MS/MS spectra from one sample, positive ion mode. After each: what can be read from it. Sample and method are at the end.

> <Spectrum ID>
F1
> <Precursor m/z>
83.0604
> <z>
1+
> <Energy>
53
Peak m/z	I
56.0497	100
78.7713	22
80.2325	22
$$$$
C4H7N2+; most likely C4H6N2 as [M+H]+. No structure assigned. A better scan would help confirm this. (p = 0.71). Retention time: 1263 s.
Chance of each structure for C4H6N2 [M+H]+: Fomepizole, Cc1cn[nH]c1: 33%; 1-Methylimidazole, Cn1ccnc1: 7%; 4-methylimidazole, Cc1cnc[nH]1: 3%; something else: 57%
Fragment ions: 56.0497: C3H6N+ loss of HCN

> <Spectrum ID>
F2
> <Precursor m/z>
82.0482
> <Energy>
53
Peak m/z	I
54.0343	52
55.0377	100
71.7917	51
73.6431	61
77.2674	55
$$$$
Ion formula C4H5N2+; adduct and structure open. What was isolated is the M+1 isotope of that ion. Retention time: 1259 s.

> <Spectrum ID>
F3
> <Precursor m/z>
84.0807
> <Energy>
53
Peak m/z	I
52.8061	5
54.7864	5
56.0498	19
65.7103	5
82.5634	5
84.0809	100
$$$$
Ion formula C5H10N+; adduct and structure open. A better scan would help confirm this. The spectrum may be mixed. Retention time: 1260 s.

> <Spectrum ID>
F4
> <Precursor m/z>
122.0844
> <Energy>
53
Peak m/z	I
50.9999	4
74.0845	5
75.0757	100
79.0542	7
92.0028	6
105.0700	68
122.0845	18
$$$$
By mass alone: 79.0542 C6H7+. No confident formula. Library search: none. The spectrum may be mixed. Retention time: 1266 s.

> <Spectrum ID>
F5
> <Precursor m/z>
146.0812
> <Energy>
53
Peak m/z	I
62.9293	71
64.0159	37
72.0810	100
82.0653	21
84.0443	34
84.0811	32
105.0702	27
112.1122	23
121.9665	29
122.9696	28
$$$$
C6H12NO3+; most likely C6H11NO3 as [M+H]+. No structure assigned. Some main peaks are unassigned, so the spectrum may be mixed. Retention time: 1263 s.

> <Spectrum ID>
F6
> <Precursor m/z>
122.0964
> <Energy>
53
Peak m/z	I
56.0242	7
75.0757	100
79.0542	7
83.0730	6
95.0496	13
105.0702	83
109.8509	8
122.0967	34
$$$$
Ion formula C8H12N+; adduct and structure open. The spectrum may be mixed. Retention time: 1259 s.

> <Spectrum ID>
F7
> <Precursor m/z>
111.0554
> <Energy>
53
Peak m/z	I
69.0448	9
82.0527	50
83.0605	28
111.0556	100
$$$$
Tentatively Imidazole-4-acetaldehyde, O=CCc1c[nH]cn1 or a related isomer (C5H6N2O, [M+H]+). Class: Azoles. (p = 0.51). Retention time: 1257 s.
Chance of each structure for C5H6N2O [M+H]+: Imidazole-4-acetaldehyde, O=CCc1c[nH]cn1: 42%; something else: 58%
Fragment ions: 111.0556: C5H7N2O+ precursor; 83.0605: C4H7N2+ loss of CO; 69.0448: C3H5N2+ loss of C2H2O

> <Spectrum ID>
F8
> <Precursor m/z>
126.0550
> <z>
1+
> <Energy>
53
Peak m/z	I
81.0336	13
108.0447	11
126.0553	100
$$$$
Ion formula C6H8NO2+; adduct and structure open. A better scan would help confirm this. (p = 0.98). Retention time: 1266 s.
Chance of each structure for C6H7NO2 [M+H]+: 4-Aminocatechol, Nc1ccc(O)c(O)c1: 7%; aminohydroquinone, Nc1cc(O)ccc1O: 3%; something else: 90%
Fragment ions: 126.0553: C6H8NO2+ precursor; 108.0447: C6H6NO+ loss of H2O; 81.0336: C5H5O+ loss of CH3NO

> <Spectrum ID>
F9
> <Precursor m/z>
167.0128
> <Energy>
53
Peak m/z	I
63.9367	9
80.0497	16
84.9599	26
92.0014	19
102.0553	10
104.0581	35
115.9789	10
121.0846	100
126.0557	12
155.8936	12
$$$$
Likely inorganic or metal-containing ion. A better scan would help confirm this. (p = 0.78). Retention time: 1263 s.

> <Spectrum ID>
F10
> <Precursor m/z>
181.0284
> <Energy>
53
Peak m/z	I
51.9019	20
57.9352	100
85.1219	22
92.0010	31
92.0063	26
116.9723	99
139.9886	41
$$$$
Likely inorganic or metal-containing ion. (p = 0.80). Retention time: 1263 s.

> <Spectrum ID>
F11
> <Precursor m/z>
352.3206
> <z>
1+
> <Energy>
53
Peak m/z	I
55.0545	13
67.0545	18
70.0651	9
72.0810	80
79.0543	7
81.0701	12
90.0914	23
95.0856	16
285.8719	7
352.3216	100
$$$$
Tentatively 2-(dimethylamino)ethyl (9Z,12Z)-octadeca-9,12-dienoate, CCCCCC=CCC=CCCCCCCCC(=O)OCCN(C)C or a related isomer (C22H41NO2, [M+H]+). (p = 0.55). Retention time: 1260 s.
Chance of each structure for C22H41NO2 [M+H]+: 2-(dimethylamino)ethyl (9Z,12Z)-octadeca-9,12-dienoate, CCCCCC=CCC=CCCCCCCCC(=O)OCCN(C)C: 55%; N-(1-hydroxybutan-2-yl)octadeca-9,12-dienamide, CCCCCC=CCC=CCCCCCCCC(=O)NC(CC)CO: 5%; something else: 40%
Fragment ions: 352.3216: C22H42NO2+ precursor; 95.0856: C7H11+; 90.0914: C4H12NO+; 81.0701: C6H9+; 79.0543: C6H7+; 72.0810: C4H10N+; 70.0651: C4H8N+; 67.0545: C5H7+; 55.0545: C4H7+

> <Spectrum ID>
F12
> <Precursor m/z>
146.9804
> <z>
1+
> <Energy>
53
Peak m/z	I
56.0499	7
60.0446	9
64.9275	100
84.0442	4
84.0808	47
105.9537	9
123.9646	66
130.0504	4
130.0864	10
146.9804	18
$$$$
Likely inorganic or metal-containing ion. (p = 0.80). Retention time: 1266 s.

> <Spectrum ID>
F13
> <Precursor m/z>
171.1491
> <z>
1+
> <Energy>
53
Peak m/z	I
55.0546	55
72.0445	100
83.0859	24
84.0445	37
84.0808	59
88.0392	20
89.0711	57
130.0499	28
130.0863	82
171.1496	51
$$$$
[M+H]+ of C9H18N2O; best candidate, uncertain: 3-Cyclohexyl-1,1-dimethylurea, CN(C)C(=O)NC1CCCCC1. (p = 0.61). Retention time: 1260 s.
Chance of each structure for C9H18N2O [M+H]+: 3-Cyclohexyl-1,1-dimethylurea, CN(C)C(=O)NC1CCCCC1: 61%; N,N,4,4,6-pentamethyl-5,6-dihydro-1,3-oxazin-2-amine, CC1CC(C)(C)N=C(N(C)C)O1: 10%; something else: 29%
Fragment ions: 171.1496: C9H19N2O+ precursor; 89.0711: C3H9N2O+ loss of C6H10; 84.0808: C5H10N+ loss of C4H9NO; 84.0445: C4H6NO+ loss of C5H13N; 83.0859: C6H11+ loss of C3H8N2O; 72.0445: C3H6NO+ loss of C6H13N; 55.0546: C4H7+

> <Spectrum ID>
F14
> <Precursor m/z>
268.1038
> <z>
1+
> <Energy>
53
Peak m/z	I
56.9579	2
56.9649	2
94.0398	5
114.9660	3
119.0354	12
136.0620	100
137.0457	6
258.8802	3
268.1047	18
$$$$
Likely Adenosine, Nc1ncnc2c1ncn2C1OC(CO)C(O)C1O (C10H13N5O4, [M+H]+). Class: Purine nucleosides. (p = 0.84). Retention time: 1259 s.
Chance of each structure for C10H13N5O4 [M+H]+: Adenosine, Nc1ncnc2c1ncn2C1OC(CO)C(O)C1O: 84%; something else: 16%
Fragment ions: 268.1047: C10H14N5O4+ precursor; 137.0457: C5H5N4O+; 136.0620: C5H6N5+ protonated adenine; 119.0354: C5H3N4+; 94.0398: C4H4N3+

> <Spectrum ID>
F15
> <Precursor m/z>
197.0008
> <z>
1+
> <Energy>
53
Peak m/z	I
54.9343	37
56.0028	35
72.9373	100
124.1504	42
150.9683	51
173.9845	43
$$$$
Likely inorganic or metal-containing ion. (p = 0.65). Retention time: 1256 s.

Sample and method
Sample origin: Mus musculus
Instrument: Thermo Q Exactive Orbitrap
Preparation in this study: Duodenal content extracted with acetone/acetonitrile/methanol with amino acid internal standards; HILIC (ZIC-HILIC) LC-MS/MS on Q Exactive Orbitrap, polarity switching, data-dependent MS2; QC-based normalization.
Material: duodenum intestinal content
Run details: chromatography: HILIC; Merck SeQuant ZIC-HILIC (150 x 2.1 mm, 5 µm)
Title: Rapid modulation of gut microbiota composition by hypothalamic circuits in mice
